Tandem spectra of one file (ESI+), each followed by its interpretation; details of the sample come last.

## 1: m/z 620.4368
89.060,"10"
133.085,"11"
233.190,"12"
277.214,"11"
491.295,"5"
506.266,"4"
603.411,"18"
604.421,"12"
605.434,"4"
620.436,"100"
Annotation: Ion formula probably C32H62NO10+. RT = 375 s

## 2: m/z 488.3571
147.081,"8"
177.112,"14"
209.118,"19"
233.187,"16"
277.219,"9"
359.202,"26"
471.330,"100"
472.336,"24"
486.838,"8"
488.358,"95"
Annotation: Precursor loses NH3 to 471.330. RT = 376 s

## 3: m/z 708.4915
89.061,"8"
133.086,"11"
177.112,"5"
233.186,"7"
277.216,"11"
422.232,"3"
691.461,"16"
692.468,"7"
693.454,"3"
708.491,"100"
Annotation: Precursor loses NH3 to 691.461. RT = 377 s

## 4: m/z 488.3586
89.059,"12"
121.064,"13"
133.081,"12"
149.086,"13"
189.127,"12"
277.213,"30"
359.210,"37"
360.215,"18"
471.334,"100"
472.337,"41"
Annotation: Precursor loses NH3 to 471.334. Fragments with one fitting formula: 89.059 C4H9O2+. RT = 377 s

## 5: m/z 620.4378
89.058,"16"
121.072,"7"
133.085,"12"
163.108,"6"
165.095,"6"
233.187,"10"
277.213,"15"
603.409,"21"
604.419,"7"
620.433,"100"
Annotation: Ion formula probably C32H62NO10+. Likely class: Phenol ethers. Estimated probability 0.81. RT = 377 s.
Annotated peaks: 89.058 C4H9O2+; 277.213 C18H29O2+; 603.409 C32H59O10+; 620.433 C32H62NO10+ precursor

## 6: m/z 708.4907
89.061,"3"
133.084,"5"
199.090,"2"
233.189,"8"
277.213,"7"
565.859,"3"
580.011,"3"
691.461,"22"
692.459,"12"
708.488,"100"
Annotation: Precursor loses NH3 to 691.461. Fragments with one fitting formula: 89.061 C4H9O2+. RT = 378 s

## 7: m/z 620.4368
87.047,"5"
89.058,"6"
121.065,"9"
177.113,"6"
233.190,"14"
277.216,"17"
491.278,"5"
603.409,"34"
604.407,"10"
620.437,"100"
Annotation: Ion formula probably C32H62NO10+. Estimated probability 0.57. RT = 378 s.
Annotated peaks: 89.058 C4H9O2+; 277.216 C18H29O2+; 603.409 C32H59O10+; 604.407 C31H58NO10+; 620.437 C32H62NO10+ precursor

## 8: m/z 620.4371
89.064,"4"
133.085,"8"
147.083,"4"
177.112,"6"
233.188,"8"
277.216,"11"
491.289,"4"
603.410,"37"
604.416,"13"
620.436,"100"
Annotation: Tentatively Igepal CA, CC(C)(C)CC(C)(C)c1ccc(OCCOCCOCCOCCOCCOCCOCCOCCOCCO)cc1 (C32H58O10, [M+NH4]+). Likely class: Benzene and substituted derivatives. Estimated probability 0.52. RT = 380 s.
Possible structures for C32H58O10 [M+NH4]+ (probability): Igepal CA, CC(C)(C)CC(C)(C)c1ccc(OCCOCCOCCOCCOCCOCCOCCOCCOCCO)cc1 (52%); CCCCCCCCc1ccc(OCCOCCOCCOCCOCCOCCOCCOCCOCCO)cc1 (13%); something else (35%)
Annotated peaks: 277.216 C18H29O2+; 603.410 C32H59O10+; 620.436 C32H62NO10+ precursor

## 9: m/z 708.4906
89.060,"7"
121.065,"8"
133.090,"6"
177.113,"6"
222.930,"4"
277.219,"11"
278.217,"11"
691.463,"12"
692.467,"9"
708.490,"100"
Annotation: Precursor loses NH3 to 691.463. Fragments with one fitting formula: 89.060 C4H9O2+. Often a marker: 89.060 (polyethylene glycol unit); isomers are possible. RT = 380 s

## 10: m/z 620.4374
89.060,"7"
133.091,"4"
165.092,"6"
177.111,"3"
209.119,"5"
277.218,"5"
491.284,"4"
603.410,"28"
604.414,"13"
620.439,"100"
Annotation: Tentatively Igepal CA, CC(C)(C)CC(C)(C)c1ccc(OCCOCCOCCOCCOCCOCCOCCOCCOCCO)cc1 (C32H58O10, [M+NH4]+). Likely class: Benzene and substituted derivatives. This scan alone may not settle the call. Estimated probability 0.54. RT = 381 s.
Possible structures for C32H58O10 [M+NH4]+ (probability): Igepal CA, CC(C)(C)CC(C)(C)c1ccc(OCCOCCOCCOCCOCCOCCOCCOCCOCCO)cc1 (54%); CCCCCCCCc1ccc(OCCOCCOCCOCCOCCOCCOCCOCCOCCO)cc1 (12%); something else (34%)
Annotated peaks: 89.060 C4H9O2+; 277.218 C18H29O2+; 491.284 C24H43O10+; 603.410 C32H59O10+; 620.439 C32H62NO10+ precursor

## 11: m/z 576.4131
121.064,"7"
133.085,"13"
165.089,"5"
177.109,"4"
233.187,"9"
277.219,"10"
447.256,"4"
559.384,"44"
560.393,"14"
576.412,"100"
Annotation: [M+NH4]+ of C30H54O9, probably Anapoe-X-114, CC(C)(C)CC(C)(C)c1ccc(OCCOCCOCCOCCOCCOCCOCCOCCO)cc1. Estimated probability 0.72. RT = 382 s.
Possible structures for C30H54O9 [M+NH4]+ (probability): Anapoe-X-114, CC(C)(C)CC(C)(C)c1ccc(OCCOCCOCCOCCOCCOCCOCCOCCO)cc1 (72%); CCCCCCCCc1ccc(OCCOCCOCCOCCOCCOCCOCCOCCO)cc1 (4%); something else (24%)
Annotated peaks: 447.256 C22H39O9+ (piece *c1ccc(OCCOCCOCCOCCOCCOCCOCCOCCO)cc1); 559.384 C30H55O9+; 576.412 C30H58NO9+ precursor

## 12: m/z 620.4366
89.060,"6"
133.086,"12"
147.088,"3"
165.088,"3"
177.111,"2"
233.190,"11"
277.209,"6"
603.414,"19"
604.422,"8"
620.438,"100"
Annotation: Ion formula probably C32H62NO10+. Estimated probability 0.57. RT = 382 s.
Possible structures for C32H58O10 [M+NH4]+ (probability): CCCCCCCCc1ccc(OCCOCCOCCOCCOCCOCCOCCOCCOCCO)cc1 (31%); CC(C)CCCCCc1ccc(OCCOCCOCCOCCOCCOCCOCCOCCOCCO)cc1 (4%); something else (65%)
Annotated peaks: 89.060 C4H9O2+; 603.414 C32H59O10+; 620.438 C32H62NO10+ precursor

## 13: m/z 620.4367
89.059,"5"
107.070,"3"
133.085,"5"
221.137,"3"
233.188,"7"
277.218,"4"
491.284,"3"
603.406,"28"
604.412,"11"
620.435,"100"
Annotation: Tentatively Igepal CA, CC(C)(C)CC(C)(C)c1ccc(OCCOCCOCCOCCOCCOCCOCCOCCOCCO)cc1 (C32H58O10, [M+NH4]+). Likely class: Benzene and substituted derivatives. Estimated probability 0.54. RT = 383 s.
Possible structures for C32H58O10 [M+NH4]+ (probability): Igepal CA, CC(C)(C)CC(C)(C)c1ccc(OCCOCCOCCOCCOCCOCCOCCOCCOCCO)cc1 (54%); CCCCCCCCc1ccc(OCCOCCOCCOCCOCCOCCOCCOCCOCCO)cc1 (13%); something else (33%)
Annotated peaks: 89.059 C4H9O2+; 107.070 C4H11O3+; 221.137 C10H21O5+; 277.218 C18H29O2+; 491.284 C24H43O10+; 603.406 C32H59O10+; 620.435 C32H62NO10+ precursor

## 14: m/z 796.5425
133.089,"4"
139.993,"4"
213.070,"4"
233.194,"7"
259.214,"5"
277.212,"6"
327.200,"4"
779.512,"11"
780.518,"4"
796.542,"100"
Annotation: Precursor loses NH3 to 779.512. RT = 385 s

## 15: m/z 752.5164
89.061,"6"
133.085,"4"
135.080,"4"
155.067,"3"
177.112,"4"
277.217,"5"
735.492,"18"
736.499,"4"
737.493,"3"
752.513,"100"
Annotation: Precursor loses NH3 to 735.492. Fragments with one fitting formula: 89.061 C4H9O2+. Often a marker: 89.061 (polyethylene glycol unit); isomers are possible. RT = 390 s

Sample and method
MS platform: maXis 4G
Study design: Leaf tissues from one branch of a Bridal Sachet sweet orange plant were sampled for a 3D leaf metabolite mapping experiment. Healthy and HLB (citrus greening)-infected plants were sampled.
Run type: blank
Project: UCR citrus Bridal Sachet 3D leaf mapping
Keywords: citrus, orange, HLB, greening, leaf
